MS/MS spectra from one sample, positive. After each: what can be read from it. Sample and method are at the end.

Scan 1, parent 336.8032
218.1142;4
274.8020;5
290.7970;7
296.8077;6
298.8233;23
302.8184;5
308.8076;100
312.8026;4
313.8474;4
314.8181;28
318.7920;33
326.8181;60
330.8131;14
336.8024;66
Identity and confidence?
Likely inorganic or metal-containing ion. Eluted at 33.7 min.

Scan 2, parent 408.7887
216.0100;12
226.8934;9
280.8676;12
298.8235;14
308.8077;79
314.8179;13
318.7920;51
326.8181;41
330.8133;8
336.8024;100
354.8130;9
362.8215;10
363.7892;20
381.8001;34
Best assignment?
Likely inorganic or metal-containing ion. Eluted at 33.7 min.

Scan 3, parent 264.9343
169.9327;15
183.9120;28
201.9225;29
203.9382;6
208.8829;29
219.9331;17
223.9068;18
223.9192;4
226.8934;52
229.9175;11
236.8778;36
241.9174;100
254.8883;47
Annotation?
Likely inorganic or metal-containing ion. Eluted at 33.8 min.

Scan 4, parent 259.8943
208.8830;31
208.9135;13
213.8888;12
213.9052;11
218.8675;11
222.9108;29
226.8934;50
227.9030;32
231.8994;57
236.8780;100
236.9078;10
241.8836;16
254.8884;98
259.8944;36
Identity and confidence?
Likely inorganic or metal-containing ion. Eluted at 33.7 min.

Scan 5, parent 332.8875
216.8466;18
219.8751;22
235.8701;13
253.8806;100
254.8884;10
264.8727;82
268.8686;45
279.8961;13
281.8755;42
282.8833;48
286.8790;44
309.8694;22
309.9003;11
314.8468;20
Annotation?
Likely inorganic or metal-containing ion. Eluted at 33.8 min.

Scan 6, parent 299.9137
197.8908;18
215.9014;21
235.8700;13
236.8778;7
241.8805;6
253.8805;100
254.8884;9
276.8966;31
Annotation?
Likely inorganic or metal-containing ion. Eluted at 33.8 min.

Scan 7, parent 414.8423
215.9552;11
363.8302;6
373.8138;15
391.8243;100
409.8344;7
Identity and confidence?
Likely inorganic or metal-containing ion. Eluted at 34.0 min.

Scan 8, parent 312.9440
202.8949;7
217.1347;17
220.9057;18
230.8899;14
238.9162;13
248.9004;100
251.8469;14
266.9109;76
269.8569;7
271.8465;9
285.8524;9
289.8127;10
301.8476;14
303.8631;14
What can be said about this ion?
Likely inorganic or metal-containing ion. Eluted at 33.9 min.

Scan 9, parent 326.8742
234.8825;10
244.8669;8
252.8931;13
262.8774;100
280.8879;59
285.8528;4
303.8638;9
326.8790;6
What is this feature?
Likely inorganic or metal-containing ion. Eluted at 33.7 min.

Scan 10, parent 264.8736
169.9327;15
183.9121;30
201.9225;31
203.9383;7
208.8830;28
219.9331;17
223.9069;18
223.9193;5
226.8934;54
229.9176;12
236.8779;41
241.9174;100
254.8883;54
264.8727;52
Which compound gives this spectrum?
Likely inorganic or metal-containing ion. Eluted at 33.8 min.

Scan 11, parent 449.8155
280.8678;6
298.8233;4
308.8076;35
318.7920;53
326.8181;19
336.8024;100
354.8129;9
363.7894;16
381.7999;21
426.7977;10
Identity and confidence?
Likely inorganic or metal-containing ion. Eluted at 33.8 min.

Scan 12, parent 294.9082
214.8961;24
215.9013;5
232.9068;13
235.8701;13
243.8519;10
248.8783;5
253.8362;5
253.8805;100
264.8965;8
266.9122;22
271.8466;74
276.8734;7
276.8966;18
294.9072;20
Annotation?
Likely inorganic or metal-containing ion. Eluted at 33.9 min.

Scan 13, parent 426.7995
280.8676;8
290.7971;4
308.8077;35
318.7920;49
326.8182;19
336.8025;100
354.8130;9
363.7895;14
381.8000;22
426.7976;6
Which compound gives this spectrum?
Likely inorganic or metal-containing ion. Eluted at 33.8 min.

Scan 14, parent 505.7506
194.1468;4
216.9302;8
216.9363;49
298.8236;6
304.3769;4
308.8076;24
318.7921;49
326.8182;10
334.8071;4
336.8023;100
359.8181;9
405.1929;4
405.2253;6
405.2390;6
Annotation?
Likely inorganic or metal-containing ion. Eluted at 33.5 min.

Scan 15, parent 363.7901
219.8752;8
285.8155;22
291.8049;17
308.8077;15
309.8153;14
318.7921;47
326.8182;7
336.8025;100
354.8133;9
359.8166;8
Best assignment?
Likely inorganic or metal-containing ion. Eluted at 33.7 min.

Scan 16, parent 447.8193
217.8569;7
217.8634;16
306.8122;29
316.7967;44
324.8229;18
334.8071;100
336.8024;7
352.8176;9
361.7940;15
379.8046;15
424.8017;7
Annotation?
Likely inorganic or metal-containing ion. Eluted at 33.7 min.

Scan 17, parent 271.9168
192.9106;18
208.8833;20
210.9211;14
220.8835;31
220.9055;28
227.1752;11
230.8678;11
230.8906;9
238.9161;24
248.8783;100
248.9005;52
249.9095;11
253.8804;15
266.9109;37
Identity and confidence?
Likely inorganic or metal-containing ion. Eluted at 33.7 min.

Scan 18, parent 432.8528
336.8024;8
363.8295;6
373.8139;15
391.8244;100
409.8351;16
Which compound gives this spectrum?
Likely inorganic or metal-containing ion. Eluted at 33.7 min.

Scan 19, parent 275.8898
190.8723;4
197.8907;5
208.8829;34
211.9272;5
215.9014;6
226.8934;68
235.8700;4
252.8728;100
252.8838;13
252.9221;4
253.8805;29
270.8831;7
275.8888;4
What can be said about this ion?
Likely inorganic or metal-containing ion. Eluted at 33.9 min.

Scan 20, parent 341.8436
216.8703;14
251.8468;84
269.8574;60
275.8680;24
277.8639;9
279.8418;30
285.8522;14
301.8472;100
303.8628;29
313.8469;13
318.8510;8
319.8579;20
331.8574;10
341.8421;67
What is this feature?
Likely inorganic or metal-containing ion. Eluted at 34.0 min.

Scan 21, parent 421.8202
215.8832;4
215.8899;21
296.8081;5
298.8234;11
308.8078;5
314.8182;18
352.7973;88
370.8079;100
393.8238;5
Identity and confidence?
Likely inorganic or metal-containing ion. Eluted at 33.5 min.

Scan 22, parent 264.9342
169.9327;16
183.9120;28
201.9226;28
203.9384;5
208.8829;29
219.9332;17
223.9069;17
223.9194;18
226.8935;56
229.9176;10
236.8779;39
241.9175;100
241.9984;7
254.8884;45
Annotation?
Likely inorganic or metal-containing ion. Eluted at 33.5 min.

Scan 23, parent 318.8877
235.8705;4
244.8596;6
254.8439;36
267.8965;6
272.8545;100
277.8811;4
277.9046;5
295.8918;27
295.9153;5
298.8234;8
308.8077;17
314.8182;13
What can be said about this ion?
Likely inorganic or metal-containing ion. Eluted at 33.8 min.

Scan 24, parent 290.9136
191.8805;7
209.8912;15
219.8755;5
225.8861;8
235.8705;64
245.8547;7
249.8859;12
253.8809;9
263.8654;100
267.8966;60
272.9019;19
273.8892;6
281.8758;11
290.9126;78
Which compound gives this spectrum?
Likely inorganic or metal-containing ion. Eluted at 33.9 min.

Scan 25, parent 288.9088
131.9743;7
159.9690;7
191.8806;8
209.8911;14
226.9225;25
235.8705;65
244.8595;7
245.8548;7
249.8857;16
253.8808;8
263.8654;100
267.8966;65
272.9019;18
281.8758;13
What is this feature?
Likely inorganic or metal-containing ion. Eluted at 33.5 min.

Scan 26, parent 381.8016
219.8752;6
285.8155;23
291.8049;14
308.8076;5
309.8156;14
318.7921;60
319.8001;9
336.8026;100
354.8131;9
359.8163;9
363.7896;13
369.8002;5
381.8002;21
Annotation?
Likely inorganic or metal-containing ion. Eluted at 33.7 min.

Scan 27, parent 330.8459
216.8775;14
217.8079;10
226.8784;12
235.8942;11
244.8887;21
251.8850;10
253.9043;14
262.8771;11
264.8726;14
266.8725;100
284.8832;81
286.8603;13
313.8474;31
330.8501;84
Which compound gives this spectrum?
Likely inorganic or metal-containing ion. Eluted at 34.0 min.

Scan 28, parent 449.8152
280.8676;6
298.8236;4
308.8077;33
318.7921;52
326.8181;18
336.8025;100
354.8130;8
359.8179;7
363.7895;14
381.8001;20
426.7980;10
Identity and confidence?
Likely inorganic or metal-containing ion. Eluted at 33.5 min.

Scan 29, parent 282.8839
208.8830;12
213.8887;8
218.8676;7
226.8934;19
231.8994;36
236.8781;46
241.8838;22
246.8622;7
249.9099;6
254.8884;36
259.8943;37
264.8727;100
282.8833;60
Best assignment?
Likely inorganic or metal-containing ion. Eluted at 33.7 min.

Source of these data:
Species: Euploea core
Mass spectrometer: Q Exactive
Study design: Untargeted metabolomics of a gut segment (midgut, MG1) from the butterfly Euploea core.
Study: Euploeacore ECMG1gutsegment untargeted mzxml
Repository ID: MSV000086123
